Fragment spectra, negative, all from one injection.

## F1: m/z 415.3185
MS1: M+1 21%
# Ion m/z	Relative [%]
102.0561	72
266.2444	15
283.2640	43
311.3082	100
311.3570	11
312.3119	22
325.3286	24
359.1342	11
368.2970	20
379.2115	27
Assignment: Ranked ion formulas (unconfirmed): C22H43N2O5- (33% of fragment height). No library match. Retention 478 s. Energy setting: 15.

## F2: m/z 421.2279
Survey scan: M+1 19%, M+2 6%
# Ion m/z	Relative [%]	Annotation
80.9650	9	HO3S-
227.1296	1	C12H19O4-
421.2278	100	C20H37O7S- precursor
Assignment: [M-H]- of C20H38O7S; best candidate, uncertain: Docusate, CCCCC(CC)COC(=O)CC(C(=O)OCC(CC)CCCC)S(=O)(=O)O. Retention 688 s. Energy setting: 15.
Candidates for C20H38O7S [M-H]-, with the chance of each: Docusate, CCCCC(CC)COC(=O)CC(C(=O)OCC(CC)CCCC)S(=O)(=O)O (0.52) | CC(COC(=O)CC(C(=O)OCC(C)CC(C)(C)C)S(=O)(=O)O)CC(C)(C)C (0.09) | 1,4-dioctoxy-1,4-dioxobutane-2-sulfonic acid, CCCCCCCCOC(=O)CC(C(=O)OCCCCCCCC)S(=O)(=O)O (0.08) | 1,4-di(octan-4-yloxy)-1,4-dioxobutane-2-sulfonic acid, CCCCC(CCC)OC(=O)CC(C(=O)OC(CCC)CCCC)S(=O)(=O)O (0.05) | 1,4-di(octan-2-yloxy)-1,4-dioxobutane-2-sulfonic acid, CCCCCCC(C)OC(=O)CC(C(=O)OC(C)CCCCCC)S(=O)(=O)O (0.04) | not listed (0.22)

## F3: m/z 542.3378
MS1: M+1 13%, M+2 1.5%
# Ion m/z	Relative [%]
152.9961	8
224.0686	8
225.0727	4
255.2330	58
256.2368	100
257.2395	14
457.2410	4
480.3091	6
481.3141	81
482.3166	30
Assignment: Composition C25H51NO9P-; not identified further. What was isolated is the M+2 isotope of that ion. Retention 520 s. Energy setting: 15.

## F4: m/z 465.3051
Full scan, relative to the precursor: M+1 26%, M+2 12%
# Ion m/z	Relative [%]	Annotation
96.9600	5	HO4S-
196.0379	5
214.0487	2
269.2490	100	C17H33O2-
270.2519	17
465.3056	34	C27H45O4S- precursor
Assignment: Tentatively cholesterol sulfate, CC(C)CCCC(C)C1CCC2C3CC=C4CC(OS(=O)(=O)O)CCC4(C)C3CCC12C or a related isomer (C27H46O4S, [M-H]-). Retention 534 s. Energy setting: 15.

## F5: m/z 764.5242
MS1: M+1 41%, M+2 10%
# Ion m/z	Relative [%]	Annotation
255.2306	5
256.2336	5
281.2506	27
282.2523	7
283.2665	17
301.2178	19	C20H29O2-
303.2332	55	C20H31O2-
304.2363	17
329.2490	7	C22H33O2-
764.5254	100	C43H75NO8P- precursor
Assignment: Ion C43H75NO8P-, likely [M-H]- of C43H76NO8P; structure open. Class: Glycerophospholipids. A better scan would help confirm this. Retention 703 s. Energy setting: 15.

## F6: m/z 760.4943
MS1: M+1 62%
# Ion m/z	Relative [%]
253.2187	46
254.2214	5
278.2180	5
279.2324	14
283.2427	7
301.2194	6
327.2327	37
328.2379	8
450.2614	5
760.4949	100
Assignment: Composition C43H71NO8P-; not identified further. Retention 638 s. Energy setting: 15.

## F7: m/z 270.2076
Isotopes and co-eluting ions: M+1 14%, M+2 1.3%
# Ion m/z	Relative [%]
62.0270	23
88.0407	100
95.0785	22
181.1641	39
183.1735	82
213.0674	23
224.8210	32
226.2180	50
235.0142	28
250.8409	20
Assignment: Ion C15H28NO3-, likely [M-H]- of C15H29NO3; structure open. Some main peaks are unassigned, so the spectrum may be mixed. Retention 507 s. Energy setting: 15.

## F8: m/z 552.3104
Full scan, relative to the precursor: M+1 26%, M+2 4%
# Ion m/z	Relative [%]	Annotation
242.0802	15	C7H17NO6P-
279.2336	100	C18H31O2-
280.2377	10
283.2428	46	C21H31-
284.2470	9
327.2331	70	C22H31O2-
328.2358	13
504.3128	26
505.3136	8
552.3115	37	C29H47NO7P- precursor
Assignment: Likely the lipid LPE 24:6 (C29H48NO7P, [M-H]-). Retention 499 s. Energy setting: 15.

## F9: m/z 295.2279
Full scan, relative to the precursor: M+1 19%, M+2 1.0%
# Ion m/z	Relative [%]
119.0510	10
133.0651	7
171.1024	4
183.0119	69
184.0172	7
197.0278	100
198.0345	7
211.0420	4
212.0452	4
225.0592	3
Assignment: Best ion formula, uncertain: C18H31O3-. A better scan would help confirm this. Some main peaks are unassigned, so the spectrum may be mixed. Retention 509 s. Energy setting: 15.

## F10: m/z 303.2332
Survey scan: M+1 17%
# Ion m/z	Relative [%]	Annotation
163.0767	1	C10H11O2-
205.1972	3	C15H25- loss of C5H6O2
217.1937	1
231.2116	3	C17H27- loss of C3H4O2
232.2170	1
259.2440	11	C19H31- loss of CO2
260.2458	3
285.2219	3	C20H29O- loss of H2O
301.2162	1
303.2337	100	C20H31O2- precursor
Assignment: Ion C20H31O2-, likely [M-H]- of C20H32O2; structure open. Retention 565 s. Energy setting: 15.

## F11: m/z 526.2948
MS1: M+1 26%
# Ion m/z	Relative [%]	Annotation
140.0120	6
196.0395	3
285.2592	16	C21H33-
303.2315	6	C18H32NaO2-
304.2325	2
308.9545	3
328.2367	4
329.2496	100	C22H33O2-
330.2526	39
526.2950	26	C25H46NNaO7P- precursor
Assignment: Ion C25H46NNaO7P-, likely [M+Na-2H]- of C25H48NO7P; structure open. Class: Glycerophospholipids. Another ion of the same compound would help confirm this. Retention 507 s. Energy setting: 15.

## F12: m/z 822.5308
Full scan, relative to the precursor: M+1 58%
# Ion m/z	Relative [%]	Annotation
227.2031	5
277.2175	36	C18H29O2-
279.2340	86	C18H31O2-
283.2444	3
484.2835	4	C25H43NO6P-
762.5198	9
763.5114	6
764.5245	100	C43H75NO8P- loss of C2H2O2
765.5337	40	C43H76NO8P-•
771.6368	4
Assignment: Ion C45H77NO10P-, likely [M+HCOO]- of C44H76NO8P; structure open. Retention 631 s. Energy setting: 15.

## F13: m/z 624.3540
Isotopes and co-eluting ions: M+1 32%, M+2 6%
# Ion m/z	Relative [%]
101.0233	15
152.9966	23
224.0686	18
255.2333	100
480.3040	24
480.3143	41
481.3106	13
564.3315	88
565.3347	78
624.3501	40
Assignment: Mass differences fit C2H4O2 to 564.3315. No formula scored well. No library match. Retention 532 s. Energy setting: 15.

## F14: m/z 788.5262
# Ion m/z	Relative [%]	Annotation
257.2281	17	C19H29-
279.2290	15
279.2343	16
283.2426	14	C21H31-
283.2649	35	C18H35O2-
284.2462	12
301.2163	35	C20H29O2-
303.2349	21
327.2311	26	C15H36O5P-
788.5237	100	C45H75NO8P- precursor
Assignment: Best ion formula, uncertain: C45H75NO8P-. Retention 626 s. Energy setting: 15.
Candidates for C45H76NO8P [M-H]-, with the chance of each: CCC=CCC=CCC=CCC=CCC=CCCCC(=O)OC(COC(=O)CCCCCCCC=CCC=CCCCCC)COP(=O)(O)OCCN(C)C (0.08) | CCC=CCC=CCC=CCC=CCC=CCCCC(=O)OCC(COP(=O)(O)OCCN(C)C)OC(=O)CCCCCCCC=CCC=CCCCCC (0.04) | CCC=CCC=CCC=CCC=CCC=CCCCC(=O)OCC(O)COP(=O)(O)OCCNC(=O)CCCCCCCCCC=CCC=CCCCCC (0.03) | not listed (0.85)

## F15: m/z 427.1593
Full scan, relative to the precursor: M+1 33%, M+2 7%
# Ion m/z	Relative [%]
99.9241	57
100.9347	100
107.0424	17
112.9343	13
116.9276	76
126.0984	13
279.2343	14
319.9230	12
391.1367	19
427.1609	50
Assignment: Mass differences fit 2 H2O to 391.1367. No formula scored well. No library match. Retention 563 s. Energy setting: 15.

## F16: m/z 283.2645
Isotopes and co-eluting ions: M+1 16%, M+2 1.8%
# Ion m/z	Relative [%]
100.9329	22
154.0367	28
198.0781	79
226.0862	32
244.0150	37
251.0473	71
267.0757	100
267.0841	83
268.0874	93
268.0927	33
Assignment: Best ion formula, uncertain: C18H35O2-. Some main peaks are unassigned, so the spectrum may be mixed. Retention 611 s. Energy setting: 15.

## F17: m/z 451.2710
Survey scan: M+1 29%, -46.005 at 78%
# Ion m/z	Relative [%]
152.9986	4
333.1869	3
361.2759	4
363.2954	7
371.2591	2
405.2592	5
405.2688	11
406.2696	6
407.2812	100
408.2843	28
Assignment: Mass differences fit CO2 to 407.2812. Ranked ion formulas (unconfirmed): C25H39O7- (35% of fragment height). Assuming C25H39O7-: peaks explained: 407.2812 C24H39O5-, 361.2759 C23H37O3-. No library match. Retention 443 s. Energy setting: 15.

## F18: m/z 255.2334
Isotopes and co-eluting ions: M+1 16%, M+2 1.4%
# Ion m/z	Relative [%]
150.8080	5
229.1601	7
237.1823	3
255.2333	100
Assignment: Composition C16H31O2-; not identified further. Possibly formed in the source. Retention 520 s. Energy setting: 15.

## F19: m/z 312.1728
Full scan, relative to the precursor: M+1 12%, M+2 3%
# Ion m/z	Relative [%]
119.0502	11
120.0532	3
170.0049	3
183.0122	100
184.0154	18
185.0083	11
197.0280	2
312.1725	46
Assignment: Ion C17H27O3S-, likely [M-H]- of C17H28O3S; structure open. What was isolated is the M+1 isotope of that ion. Retention 642 s. Energy setting: 15.

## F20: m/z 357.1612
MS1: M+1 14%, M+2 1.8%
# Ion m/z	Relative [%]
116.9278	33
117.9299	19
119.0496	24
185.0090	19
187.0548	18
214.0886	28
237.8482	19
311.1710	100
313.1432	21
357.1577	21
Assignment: No formula scored well. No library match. Retention 587 s. Energy setting: 15.

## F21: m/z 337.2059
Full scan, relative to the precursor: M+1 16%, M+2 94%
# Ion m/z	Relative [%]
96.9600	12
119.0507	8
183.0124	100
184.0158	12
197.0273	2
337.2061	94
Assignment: Ranked ion formulas (unconfirmed): C16H33O5S- (54% of fragment height). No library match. Retention 444 s. Energy setting: 15.

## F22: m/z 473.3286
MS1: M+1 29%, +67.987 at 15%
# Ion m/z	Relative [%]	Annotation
311.2386	1	C22H31O-
327.2327	1	C22H31O2-
339.1992	1
395.2945	1	C27H39O2- loss of C2H6O3
405.2648	5	C24H37O5- loss of C5H8
407.2834	2
411.2906	1	C27H39O3- loss of C2H6O2
428.3253	1
455.3181	1	C29H43O4- loss of H2O
473.3286	100	C29H45O5- precursor
Assignment: Best ion formula, uncertain: C29H45O5-. Retention 435 s. Energy setting: 15.

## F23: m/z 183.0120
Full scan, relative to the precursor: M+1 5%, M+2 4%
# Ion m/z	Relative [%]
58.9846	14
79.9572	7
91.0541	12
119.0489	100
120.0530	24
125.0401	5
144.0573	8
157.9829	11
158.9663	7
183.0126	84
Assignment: Composition C8H7O3S-; not identified further. Possibly formed in the source. Retention 620 s. Energy setting: 15.

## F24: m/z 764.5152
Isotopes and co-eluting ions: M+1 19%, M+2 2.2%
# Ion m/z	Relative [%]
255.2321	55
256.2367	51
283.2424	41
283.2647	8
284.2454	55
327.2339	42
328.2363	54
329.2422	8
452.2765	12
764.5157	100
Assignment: Composition C43H73NO8P-; not identified further. What was isolated is the M+2 isotope of that ion. Retention 678 s. Energy setting: 15.

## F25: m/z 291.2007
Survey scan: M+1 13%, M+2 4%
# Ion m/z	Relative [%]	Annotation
79.9573	6
80.9647	1	HO3S-
291.2007	100	C15H31O3S- precursor
Assignment: Ion C15H31O3S-, likely [M-H]- of C15H32O3S; structure open. Retention 633 s. Energy setting: 15.
Candidates for C15H32O3S [M-H]-, with the chance of each: pentadecane-1-sulfonic acid, CCCCCCCCCCCCCCCS(=O)(=O)O (0.30) | pentadecane-4-sulfonic acid, CCCCCCCCCCCC(CCC)S(=O)(=O)O (0.03) | not listed (0.67)

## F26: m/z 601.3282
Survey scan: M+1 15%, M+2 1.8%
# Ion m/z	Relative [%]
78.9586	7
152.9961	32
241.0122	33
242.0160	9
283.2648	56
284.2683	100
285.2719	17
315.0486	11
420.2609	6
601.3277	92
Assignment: Best ion formula, uncertain: C27H52O12P-. Class: Glycerophospholipids. What was isolated is the M+2 isotope of that ion. Retention 487 s. Energy setting: 15.

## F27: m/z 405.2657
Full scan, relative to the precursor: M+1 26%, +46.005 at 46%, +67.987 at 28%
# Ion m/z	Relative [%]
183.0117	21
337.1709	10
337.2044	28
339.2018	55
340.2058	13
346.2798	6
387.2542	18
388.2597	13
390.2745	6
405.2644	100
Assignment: Best ion formula, uncertain: C24H37O5-. Retention 432 s. Energy setting: 15.

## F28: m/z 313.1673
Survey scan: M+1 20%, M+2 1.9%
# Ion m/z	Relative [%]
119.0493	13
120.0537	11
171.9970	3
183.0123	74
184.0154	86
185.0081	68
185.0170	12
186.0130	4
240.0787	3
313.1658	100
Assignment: Best ion formula, uncertain: C17H27O3S-. What was isolated is the M+2 isotope of that ion. Retention 638 s. Energy setting: 15.

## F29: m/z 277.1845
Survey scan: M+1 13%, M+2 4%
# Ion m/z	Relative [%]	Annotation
79.9572	6
80.9647	1	HO3S-
277.1847	100	C14H29O3S- precursor
Assignment: Ion C14H29O3S-, likely [M-H]- of C14H30O3S; structure open. Class: Organic sulfonic acids and derivatives. Retention 610 s. Energy setting: 15.
Candidates for C14H30O3S [M-H]-, with the chance of each: tetradecane-1-sulfonic acid, CCCCCCCCCCCCCCS(=O)(=O)O (0.28) | tetradecane-6-sulfonic acid, CCCCCCCCC(CCCCC)S(=O)(=O)O (0.03) | tetradecane-5-sulfonic acid, CCCCCCCCCC(CCCC)S(=O)(=O)O (0.03) | not listed (0.66)

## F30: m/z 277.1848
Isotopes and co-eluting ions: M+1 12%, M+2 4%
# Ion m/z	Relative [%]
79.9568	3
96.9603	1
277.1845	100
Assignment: Ion C14H29O3S-, likely [M-H]- of C14H30O3S; structure open. A better scan would help confirm this. Retention 642 s. Energy setting: 15.
Candidates for C14H30O3S [M-H]-, with the chance of each: tetradecane-1-sulfonic acid, CCCCCCCCCCCCCCS(=O)(=O)O (0.42) | tetradecane-6-sulfonic acid, CCCCCCCCC(CCCCC)S(=O)(=O)O (0.03) | tetradecane-5-sulfonic acid, CCCCCCCCCC(CCCC)S(=O)(=O)O (0.03) | not listed (0.52)

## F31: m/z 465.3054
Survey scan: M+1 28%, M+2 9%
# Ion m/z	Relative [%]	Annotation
79.9571	1
96.9599	12	HO4S-
405.2777	1
465.3058	100	C27H45O4S- precursor
Assignment: Tentatively cholesterol sulfate, CC(C)CCCC(C)C1CCC2C3CC=C4CC(OS(=O)(=O)O)CCC4(C)C3CCC12C or a related isomer (C27H46O4S, [M-H]-). Class: Steroids and steroid derivatives. Retention 567 s. Energy setting: 15.
Candidates for C27H46O4S [M-H]-, with the chance of each: cholesterol sulfate, CC(C)CCCC(C)C1CCC2C3CC=C4CC(OS(=O)(=O)O)CCC4(C)C3CCC12C (0.32) | CC(C)CCCC(C)C1CCC2C3CC=C4C(OS(=O)(=O)O)CCCC4(C)C3CCC12C (0.14) | CC(CCC(C)(C)C)C1CCC2C3CC=C4CC(OS(=O)(=O)O)CCC4(C)C3CCC12C (0.10) | CC(C)CCCC(C)C1CCC2C3CC=C4CCCC(OS(=O)(=O)O)C4(C)C3CCC12C (0.10) | CC(C)CCCC(C)C1CC2C3CC=C4CC(OS(=O)(=O)O)CCC4(C)C3CCC2(C)C1 (0.10) | not listed (0.24)

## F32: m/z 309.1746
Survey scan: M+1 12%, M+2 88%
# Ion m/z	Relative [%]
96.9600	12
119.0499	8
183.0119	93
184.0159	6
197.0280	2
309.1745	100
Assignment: Best ion formula, uncertain: C14H29O5S-. Retention 641 s. Energy setting: 15.

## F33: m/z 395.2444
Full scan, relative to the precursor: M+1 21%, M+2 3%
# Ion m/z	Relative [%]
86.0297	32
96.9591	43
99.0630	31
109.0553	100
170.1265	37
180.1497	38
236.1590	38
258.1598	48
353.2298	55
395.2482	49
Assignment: Best ion formula, uncertain: C22H35O6-. Some main peaks are unassigned, so the spectrum may be mixed. Retention 466 s. Energy setting: 15.

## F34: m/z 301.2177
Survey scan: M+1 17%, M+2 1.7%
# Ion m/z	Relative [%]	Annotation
117.0695	3
187.1875	3
203.1790	12
223.1723	7
229.1965	5	C17H25- loss of C3H4O2
230.1969	5
257.2274	44	C19H29- loss of CO2
258.2314	11
283.2065	9	C20H27O- loss of H2O
301.2169	100	C20H29O2- precursor
Assignment: Tentatively the lipid FA 20:5 (C20H30O2, [M-H]-). Retention 551 s. Energy setting: 15.

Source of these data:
Acquired on: Waters SYNAPT G2-S
